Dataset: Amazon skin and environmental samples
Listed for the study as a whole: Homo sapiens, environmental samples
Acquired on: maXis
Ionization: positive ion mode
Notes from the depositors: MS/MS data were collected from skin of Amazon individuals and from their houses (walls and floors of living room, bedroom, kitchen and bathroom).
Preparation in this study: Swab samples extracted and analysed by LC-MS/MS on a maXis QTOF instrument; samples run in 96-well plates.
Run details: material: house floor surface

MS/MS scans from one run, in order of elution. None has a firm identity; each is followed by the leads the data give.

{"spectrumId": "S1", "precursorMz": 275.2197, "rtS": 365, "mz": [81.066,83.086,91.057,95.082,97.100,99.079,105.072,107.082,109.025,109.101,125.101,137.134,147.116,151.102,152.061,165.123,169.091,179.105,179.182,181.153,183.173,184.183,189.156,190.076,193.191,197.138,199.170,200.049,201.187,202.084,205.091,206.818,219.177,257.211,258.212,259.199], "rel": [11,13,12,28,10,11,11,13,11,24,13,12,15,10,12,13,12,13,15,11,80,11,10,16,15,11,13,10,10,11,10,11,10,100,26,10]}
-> No confident formula. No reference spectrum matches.

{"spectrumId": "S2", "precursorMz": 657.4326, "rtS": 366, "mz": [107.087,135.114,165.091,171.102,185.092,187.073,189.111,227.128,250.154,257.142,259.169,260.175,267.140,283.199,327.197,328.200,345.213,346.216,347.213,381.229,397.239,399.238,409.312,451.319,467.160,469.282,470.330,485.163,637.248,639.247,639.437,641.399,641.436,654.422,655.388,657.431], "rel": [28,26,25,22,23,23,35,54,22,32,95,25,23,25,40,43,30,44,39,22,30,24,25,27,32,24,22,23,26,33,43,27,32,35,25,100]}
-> Low-mass fragments fit 107.087 C8H11+. No confident formula. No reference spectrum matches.

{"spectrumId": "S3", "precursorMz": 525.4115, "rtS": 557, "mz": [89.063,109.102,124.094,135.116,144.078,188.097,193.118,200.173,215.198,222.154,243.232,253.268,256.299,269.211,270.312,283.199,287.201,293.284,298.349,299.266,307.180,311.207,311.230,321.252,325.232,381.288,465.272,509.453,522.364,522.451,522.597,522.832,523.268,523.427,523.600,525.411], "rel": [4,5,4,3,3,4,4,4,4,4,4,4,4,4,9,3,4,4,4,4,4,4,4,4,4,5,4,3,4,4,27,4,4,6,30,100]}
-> Low-mass fragments fit 135.116 C10H15+, 109.102 C8H13+. No confident formula. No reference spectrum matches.

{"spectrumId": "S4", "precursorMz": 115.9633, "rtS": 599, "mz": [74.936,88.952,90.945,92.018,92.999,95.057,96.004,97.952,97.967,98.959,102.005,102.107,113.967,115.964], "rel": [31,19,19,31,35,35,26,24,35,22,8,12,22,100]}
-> Precursor loses H2O to 97.952, HCN to 88.952. No confident formula. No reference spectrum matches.
